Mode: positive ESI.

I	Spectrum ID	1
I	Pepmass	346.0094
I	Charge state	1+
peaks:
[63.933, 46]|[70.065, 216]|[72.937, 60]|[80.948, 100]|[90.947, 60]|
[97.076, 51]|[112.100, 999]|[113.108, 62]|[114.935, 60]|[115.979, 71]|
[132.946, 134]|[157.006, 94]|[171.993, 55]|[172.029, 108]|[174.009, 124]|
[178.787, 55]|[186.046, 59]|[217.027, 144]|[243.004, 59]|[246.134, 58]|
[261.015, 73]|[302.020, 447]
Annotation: Neutral losses: CO2 to 302.020. By mass alone: 113.108 C6H13N2+, 97.076 C5H9N2+, 70.065 C4H8N+. Eluted at 18 s.

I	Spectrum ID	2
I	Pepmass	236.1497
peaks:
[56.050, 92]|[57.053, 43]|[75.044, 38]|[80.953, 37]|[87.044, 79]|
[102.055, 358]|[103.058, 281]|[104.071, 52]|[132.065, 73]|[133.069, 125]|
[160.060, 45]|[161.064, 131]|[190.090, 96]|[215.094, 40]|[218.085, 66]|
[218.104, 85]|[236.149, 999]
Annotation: Best ion formula, uncertain: C10H22NO5+. A better scan would help confirm this. Eluted at 23 s.

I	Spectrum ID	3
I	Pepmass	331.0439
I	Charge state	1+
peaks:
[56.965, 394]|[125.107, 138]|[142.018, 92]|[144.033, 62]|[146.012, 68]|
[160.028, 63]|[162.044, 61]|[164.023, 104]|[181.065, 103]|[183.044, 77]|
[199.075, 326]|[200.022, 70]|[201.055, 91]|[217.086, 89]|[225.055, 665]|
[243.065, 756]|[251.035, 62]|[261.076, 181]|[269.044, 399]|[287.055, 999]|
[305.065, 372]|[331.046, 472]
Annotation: Neutral losses: CO2 to 287.055. By mass alone: 125.107 C7H13N2+. Candidate ion formulas, none certain: C11H12ClN4O6+ (71% of fragment height). Eluted at 23 s.

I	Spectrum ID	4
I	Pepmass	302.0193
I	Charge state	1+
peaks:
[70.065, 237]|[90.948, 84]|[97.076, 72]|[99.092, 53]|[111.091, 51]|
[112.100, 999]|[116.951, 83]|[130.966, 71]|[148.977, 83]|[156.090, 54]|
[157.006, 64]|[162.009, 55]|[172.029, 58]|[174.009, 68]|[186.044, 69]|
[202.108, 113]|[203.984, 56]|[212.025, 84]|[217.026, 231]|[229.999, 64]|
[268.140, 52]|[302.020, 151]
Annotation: By mass alone: 99.092 C5H11N2+, 97.076 C5H9N2+, 70.065 C4H8N+. Eluted at 27 s.

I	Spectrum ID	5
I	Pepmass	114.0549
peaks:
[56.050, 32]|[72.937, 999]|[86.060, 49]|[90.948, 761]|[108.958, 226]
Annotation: Best ion formula, uncertain: C5H8NO2+. Some main peaks are unassigned, so the spectrum may be mixed. Eluted at 28 s.

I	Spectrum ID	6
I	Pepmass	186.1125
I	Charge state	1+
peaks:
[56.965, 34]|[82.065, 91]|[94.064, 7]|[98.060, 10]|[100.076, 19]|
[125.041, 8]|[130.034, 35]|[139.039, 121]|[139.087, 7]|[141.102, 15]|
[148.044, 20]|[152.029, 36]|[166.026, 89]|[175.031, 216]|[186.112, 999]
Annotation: Ion formula C9H16NO3+; adduct and structure open. A better scan would help confirm this. Eluted at 29 s.

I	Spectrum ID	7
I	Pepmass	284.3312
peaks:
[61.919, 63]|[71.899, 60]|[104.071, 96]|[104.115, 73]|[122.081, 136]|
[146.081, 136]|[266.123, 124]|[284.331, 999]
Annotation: Best ion formula, uncertain: C19H42N+. Eluted at 30 s.

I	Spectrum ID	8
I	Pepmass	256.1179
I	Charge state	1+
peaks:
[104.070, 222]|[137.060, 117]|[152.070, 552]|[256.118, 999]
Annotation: Ion C12H18NO5+, likely [M+H]+ of C12H17NO5; structure open. (p = 0.86). Eluted at 39 s.
Assigned peaks: m/z 104.070 C4H10NO2+; m/z 137.060 C8H9O2+; m/z 152.070 C8H10NO2+; m/z 256.118 precursor

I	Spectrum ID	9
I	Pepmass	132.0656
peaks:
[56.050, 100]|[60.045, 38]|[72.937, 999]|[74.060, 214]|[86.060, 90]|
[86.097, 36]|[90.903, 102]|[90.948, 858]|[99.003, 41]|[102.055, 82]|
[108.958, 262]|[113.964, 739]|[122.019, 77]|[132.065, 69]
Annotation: Ion formula C5H10NO3+; adduct and structure open. Possibly formed in the source. Some main peaks are unassigned, so the spectrum may be mixed. Eluted at 41 s.

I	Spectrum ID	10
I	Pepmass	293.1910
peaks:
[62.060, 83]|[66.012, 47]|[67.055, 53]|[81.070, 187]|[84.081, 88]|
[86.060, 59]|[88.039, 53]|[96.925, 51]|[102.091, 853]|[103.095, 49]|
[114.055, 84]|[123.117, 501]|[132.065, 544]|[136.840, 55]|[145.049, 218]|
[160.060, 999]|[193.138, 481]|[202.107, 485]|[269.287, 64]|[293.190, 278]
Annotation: By mass alone: 132.065 C5H10NO3+, 123.117 C9H15+, 102.091 C5H12NO+, 88.039 C3H6NO2+, 86.060 C4H8NO+, 84.081 C5H10N+, 81.070 C6H9+, 67.055 C5H7+, 62.060 C2H8NO+. Eluted at 141 s.

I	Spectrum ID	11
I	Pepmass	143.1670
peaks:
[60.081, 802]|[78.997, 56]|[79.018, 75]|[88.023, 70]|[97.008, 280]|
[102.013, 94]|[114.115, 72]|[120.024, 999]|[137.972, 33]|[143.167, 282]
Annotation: Not annotated. Eluted at 157 s.

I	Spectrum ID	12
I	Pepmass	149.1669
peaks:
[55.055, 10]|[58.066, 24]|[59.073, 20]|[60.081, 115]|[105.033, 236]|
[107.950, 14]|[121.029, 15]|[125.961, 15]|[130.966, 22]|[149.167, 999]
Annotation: By mass alone: 60.081 C3H10N+. Eluted at 165 s.

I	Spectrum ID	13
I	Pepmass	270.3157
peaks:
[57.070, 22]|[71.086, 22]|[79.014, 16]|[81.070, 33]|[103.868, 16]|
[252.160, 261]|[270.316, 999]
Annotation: Best ion formula, uncertain: C18H40N+. Eluted at 183 s.

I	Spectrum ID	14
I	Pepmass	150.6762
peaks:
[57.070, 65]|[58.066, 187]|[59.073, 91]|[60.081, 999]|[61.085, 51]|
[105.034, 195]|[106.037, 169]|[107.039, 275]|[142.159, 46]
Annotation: Unassigned. Eluted at 208 s.

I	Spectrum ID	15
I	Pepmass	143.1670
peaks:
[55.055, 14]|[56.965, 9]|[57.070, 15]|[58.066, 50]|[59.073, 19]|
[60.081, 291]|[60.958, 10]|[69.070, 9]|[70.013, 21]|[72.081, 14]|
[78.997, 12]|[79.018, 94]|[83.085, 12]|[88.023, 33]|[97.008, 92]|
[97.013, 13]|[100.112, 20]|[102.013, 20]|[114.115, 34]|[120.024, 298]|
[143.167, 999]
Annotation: By mass alone: 100.112 C6H14N+. Eluted at 223 s.

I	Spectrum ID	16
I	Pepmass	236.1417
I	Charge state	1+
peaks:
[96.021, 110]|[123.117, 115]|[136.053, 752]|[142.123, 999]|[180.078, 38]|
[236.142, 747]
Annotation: By mass alone: 142.123 C8H16NO+. Eluted at 238 s.

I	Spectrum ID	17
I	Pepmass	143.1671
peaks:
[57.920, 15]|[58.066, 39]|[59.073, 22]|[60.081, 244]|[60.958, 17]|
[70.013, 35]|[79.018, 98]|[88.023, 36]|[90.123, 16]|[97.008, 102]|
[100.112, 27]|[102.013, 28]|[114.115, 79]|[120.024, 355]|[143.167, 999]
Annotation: By mass alone: 100.112 C6H14N+. Eluted at 245 s.

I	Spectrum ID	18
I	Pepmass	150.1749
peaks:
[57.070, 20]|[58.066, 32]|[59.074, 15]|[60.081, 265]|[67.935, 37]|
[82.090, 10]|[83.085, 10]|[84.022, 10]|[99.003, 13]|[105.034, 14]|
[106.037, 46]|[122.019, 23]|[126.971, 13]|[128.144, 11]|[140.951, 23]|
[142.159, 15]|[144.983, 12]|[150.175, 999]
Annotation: Unassigned. Eluted at 252 s.

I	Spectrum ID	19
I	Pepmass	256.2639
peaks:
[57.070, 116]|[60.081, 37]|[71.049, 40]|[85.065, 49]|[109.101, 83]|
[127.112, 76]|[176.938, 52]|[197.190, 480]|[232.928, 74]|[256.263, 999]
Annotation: Ion C16H34NO+, likely [M]+ of C16H34NO; structure open. (p = 0.87). Eluted at 272 s.
Assigned peaks: m/z 57.070 C4H9+; m/z 60.081 C3H10N+; m/z 71.049 C4H7O+; m/z 85.065 C5H9O+; m/z 109.101 C8H13+; m/z 127.112 C8H15O+; m/z 197.190 C13H25O+; m/z 256.263 precursor
Structure candidates for C16H34NO [M]+, most likely first: 0.16 CCCCCCCC(=O)CCCCC[N+](C)(C)C (in silico); 0.84 not listed

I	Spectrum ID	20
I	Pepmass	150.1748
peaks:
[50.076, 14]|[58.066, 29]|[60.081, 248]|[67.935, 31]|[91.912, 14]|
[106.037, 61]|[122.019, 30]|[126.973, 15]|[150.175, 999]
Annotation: Unassigned. Eluted at 274 s.

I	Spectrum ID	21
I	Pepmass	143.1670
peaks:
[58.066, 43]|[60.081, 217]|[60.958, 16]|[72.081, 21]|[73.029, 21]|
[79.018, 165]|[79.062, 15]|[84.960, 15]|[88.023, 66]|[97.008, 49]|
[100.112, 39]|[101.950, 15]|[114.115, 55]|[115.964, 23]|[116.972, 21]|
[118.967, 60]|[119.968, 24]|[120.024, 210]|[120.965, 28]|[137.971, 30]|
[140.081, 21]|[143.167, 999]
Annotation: By mass alone: 100.112 C6H14N+, 72.081 C4H10N+. Eluted at 283 s.

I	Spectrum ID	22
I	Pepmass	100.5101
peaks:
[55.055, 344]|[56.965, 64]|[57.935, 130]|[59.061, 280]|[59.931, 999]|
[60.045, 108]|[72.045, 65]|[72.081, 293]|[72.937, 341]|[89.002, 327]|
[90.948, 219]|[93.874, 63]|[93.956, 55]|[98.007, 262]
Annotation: Unknown. Eluted at 296 s.

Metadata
Source given for the study: environmental samples
Instrument: Q Exactive
Sample: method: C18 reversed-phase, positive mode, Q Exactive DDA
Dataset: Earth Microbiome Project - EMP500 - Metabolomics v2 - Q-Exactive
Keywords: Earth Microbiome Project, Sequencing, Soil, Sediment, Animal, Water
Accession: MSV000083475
